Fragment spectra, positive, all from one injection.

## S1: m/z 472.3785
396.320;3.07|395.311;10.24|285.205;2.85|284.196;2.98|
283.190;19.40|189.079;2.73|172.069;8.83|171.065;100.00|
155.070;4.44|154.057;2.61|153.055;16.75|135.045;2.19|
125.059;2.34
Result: The ion is C30H50NO3+. A better scan would help confirm this. (p = 0.96). RT 795 s.
Assigned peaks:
  m/z 155.070 C8H11O3+
  m/z 153.055 C8H9O3+

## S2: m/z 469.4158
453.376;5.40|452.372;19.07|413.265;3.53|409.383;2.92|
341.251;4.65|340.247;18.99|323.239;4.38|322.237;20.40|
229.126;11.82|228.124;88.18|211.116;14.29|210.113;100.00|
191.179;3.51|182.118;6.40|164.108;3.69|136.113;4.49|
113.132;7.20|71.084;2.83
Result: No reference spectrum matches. Formula candidates: C31H53N2O+ (63% of fragment height). Small ions: 113.132 C8H17+. RT 804 s.

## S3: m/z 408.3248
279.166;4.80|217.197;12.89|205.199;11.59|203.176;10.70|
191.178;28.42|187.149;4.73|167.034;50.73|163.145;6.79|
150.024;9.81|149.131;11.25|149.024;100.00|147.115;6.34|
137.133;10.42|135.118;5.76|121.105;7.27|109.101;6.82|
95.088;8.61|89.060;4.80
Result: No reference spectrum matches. Formula candidates: C21H47NO4P+ (72% of fragment height). Small ions: 137.133 C10H17+, 135.118 C10H15+. RT 804 s.

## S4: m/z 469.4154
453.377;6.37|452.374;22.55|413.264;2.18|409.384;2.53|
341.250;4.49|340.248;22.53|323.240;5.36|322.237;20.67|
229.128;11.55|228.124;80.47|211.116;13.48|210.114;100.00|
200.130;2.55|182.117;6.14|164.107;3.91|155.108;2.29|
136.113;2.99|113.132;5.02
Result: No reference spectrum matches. Formula candidates: C31H53N2O+ (63% of fragment height). Small ions: 113.132 C8H17+. RT 805 s.

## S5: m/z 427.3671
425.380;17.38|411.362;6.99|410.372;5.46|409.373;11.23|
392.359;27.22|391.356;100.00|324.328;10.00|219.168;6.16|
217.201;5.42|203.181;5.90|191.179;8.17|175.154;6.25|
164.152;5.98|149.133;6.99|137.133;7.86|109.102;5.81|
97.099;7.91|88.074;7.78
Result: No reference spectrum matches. No confident formula. Small ions: 149.133 C11H17+, 137.133 C10H17+, 109.102 C8H13+, 97.099 C7H13+, 88.074 C4H10NO+. RT 807 s.

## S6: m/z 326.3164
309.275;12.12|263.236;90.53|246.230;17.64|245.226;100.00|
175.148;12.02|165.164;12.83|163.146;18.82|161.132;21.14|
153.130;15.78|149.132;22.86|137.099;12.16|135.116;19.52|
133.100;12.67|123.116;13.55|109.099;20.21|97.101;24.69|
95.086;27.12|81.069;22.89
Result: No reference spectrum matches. Formula candidates: C19H40N3O+ (68% of fragment height). Small ions: 165.164 C12H21+, 97.101 C7H13+. RT 810 s.

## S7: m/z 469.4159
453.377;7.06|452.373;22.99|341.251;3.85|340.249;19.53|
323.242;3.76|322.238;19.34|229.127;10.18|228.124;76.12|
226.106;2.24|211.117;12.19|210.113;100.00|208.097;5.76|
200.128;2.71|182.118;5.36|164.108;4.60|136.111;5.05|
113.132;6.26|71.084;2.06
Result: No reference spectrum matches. Formula candidates: C31H53N2O+ (63% of fragment height). Small ions: 113.132 C8H17+. RT 812 s.

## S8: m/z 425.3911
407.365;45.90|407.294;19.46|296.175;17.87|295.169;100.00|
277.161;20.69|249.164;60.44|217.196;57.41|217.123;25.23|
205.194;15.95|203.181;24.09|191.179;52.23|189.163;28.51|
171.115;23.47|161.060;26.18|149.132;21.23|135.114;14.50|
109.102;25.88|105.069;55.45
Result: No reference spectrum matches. No confident formula. Small ions: 109.102 C8H13+. RT 815 s.

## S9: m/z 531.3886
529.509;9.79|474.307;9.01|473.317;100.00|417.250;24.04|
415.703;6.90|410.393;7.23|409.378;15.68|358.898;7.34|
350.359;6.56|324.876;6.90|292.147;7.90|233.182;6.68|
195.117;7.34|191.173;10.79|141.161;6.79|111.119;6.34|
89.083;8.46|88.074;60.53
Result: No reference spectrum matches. No confident formula. Small ions: 111.119 C8H15+, 88.074 C4H10NO+. RT 817 s.

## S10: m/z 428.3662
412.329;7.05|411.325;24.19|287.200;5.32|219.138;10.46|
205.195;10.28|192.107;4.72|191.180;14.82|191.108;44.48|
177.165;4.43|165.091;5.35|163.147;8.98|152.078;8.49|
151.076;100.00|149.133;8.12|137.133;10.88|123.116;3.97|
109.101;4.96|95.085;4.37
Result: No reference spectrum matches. No confident formula. Small ions: 149.133 C11H17+, 137.133 C10H17+. RT 826 s.

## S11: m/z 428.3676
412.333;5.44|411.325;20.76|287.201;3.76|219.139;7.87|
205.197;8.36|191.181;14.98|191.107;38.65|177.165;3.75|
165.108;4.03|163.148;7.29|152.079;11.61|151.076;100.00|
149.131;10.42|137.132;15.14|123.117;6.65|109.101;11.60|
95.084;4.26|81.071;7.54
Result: Ion formula probably C25H50NO4+. A better scan would help confirm this. (p = 0.66). RT 828 s.
Assigned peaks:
  m/z 219.139 C14H19O2+
  m/z 205.197 C15H25+
  m/z 191.107 C12H15O2+
  m/z 163.148 C12H19+
  m/z 151.076 C9H11O2+
  m/z 149.131 C11H17+
  m/z 137.132 C10H17+
  m/z 123.117 C9H15+
  m/z 109.101 C8H13+
  m/z 95.084 C7H11+
  m/z 81.071 C6H9+

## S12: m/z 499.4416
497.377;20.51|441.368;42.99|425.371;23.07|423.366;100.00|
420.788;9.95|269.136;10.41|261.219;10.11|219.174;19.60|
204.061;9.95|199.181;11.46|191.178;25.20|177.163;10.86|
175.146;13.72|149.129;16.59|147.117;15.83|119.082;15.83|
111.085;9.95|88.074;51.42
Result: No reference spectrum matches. No confident formula. Small ions: 88.074 C4H10NO+. RT 828 s.

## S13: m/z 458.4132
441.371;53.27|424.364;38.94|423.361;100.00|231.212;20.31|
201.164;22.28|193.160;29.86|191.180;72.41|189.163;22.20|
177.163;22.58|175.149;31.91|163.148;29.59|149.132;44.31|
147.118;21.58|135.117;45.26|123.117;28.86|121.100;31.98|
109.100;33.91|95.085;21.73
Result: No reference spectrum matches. Formula candidates: C29H52N3O+ (100% of fragment height). Small ions: 123.117 C9H15+. RT 829 s.

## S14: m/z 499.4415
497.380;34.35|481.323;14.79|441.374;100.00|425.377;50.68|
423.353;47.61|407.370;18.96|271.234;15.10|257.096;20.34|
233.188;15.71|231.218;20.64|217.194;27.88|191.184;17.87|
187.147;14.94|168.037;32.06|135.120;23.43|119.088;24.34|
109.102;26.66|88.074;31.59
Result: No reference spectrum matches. No confident formula. Small ions: 109.102 C8H13+. RT 829 s.

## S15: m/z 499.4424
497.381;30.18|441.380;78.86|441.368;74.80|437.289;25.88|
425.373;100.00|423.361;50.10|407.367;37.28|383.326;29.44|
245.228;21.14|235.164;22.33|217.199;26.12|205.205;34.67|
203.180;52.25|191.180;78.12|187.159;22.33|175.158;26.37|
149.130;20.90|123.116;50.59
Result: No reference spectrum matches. No confident formula. RT 830 s.

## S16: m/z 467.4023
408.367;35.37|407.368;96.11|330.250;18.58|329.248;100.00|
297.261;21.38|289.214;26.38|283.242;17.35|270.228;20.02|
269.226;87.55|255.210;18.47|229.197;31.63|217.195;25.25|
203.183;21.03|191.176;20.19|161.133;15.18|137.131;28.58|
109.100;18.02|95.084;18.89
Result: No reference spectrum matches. No confident formula. RT 834 s.

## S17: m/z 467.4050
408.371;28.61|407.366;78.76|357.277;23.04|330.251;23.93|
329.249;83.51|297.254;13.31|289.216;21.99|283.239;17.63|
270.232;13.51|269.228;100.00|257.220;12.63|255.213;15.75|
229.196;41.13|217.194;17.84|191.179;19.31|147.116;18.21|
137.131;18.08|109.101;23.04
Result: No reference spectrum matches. No confident formula. RT 835 s.

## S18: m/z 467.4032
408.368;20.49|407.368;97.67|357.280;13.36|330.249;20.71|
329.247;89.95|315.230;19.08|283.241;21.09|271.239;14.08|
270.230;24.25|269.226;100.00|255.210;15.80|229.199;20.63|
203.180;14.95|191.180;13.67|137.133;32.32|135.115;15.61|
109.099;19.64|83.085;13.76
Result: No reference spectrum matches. No confident formula. Small ions: 137.133 C10H17+, 83.085 C6H11+. RT 836 s.

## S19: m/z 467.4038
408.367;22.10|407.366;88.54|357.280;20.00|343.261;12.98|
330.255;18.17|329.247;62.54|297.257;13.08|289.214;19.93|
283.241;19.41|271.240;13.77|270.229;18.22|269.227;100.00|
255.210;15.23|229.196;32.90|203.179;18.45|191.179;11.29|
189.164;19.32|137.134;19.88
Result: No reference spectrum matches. No confident formula. Small ions: 137.134 C10H17+. RT 836 s.

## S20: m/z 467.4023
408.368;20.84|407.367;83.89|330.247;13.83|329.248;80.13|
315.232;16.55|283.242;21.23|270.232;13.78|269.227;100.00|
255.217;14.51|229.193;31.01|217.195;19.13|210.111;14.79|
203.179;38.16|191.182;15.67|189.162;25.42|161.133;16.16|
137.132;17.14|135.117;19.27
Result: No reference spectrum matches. No confident formula. Small ions: 135.117 C10H15+. RT 837 s.

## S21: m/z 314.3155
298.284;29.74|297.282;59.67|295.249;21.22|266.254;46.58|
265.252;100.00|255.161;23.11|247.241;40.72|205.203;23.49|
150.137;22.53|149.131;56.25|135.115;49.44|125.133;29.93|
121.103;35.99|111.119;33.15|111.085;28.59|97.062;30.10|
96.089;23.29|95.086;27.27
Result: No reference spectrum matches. No confident formula. Small ions: 125.133 C9H17+, 95.086 C7H11+. RT 838 s.

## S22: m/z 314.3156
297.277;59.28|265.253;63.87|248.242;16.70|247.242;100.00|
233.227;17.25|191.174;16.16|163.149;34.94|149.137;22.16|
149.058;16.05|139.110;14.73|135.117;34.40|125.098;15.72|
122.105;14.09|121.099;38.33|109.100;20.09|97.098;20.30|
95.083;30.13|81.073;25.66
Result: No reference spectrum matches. No confident formula. RT 839 s.

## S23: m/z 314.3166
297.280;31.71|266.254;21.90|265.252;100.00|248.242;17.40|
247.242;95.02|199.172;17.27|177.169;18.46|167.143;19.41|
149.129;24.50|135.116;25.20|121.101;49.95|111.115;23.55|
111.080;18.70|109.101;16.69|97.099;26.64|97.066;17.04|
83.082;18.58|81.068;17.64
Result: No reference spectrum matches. No confident formula. Small ions: 111.115 C8H15+, 97.099 C7H13+. RT 839 s.

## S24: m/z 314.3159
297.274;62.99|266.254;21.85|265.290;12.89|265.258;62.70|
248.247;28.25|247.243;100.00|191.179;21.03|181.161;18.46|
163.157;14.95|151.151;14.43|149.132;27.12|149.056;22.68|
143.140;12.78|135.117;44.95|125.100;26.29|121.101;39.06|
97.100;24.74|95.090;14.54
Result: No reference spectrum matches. No confident formula. Small ions: 97.100 C7H13+. RT 840 s.

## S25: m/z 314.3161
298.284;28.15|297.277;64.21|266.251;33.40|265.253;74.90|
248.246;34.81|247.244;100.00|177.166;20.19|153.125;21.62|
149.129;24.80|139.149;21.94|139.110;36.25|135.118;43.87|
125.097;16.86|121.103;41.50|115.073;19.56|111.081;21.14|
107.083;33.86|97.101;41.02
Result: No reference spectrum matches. No confident formula. Small ions: 139.149 C10H19+, 97.101 C7H13+. RT 841 s.

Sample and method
Source given for the study: eudicotyledons
MS platform: Maxis II q-TOF
Preparation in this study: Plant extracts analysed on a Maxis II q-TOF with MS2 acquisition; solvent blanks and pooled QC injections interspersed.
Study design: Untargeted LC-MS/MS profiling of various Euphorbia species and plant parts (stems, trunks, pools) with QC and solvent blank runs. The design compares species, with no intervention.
Dataset: Various plant parts
Tags: Euphorbia, LC-MS
Accession: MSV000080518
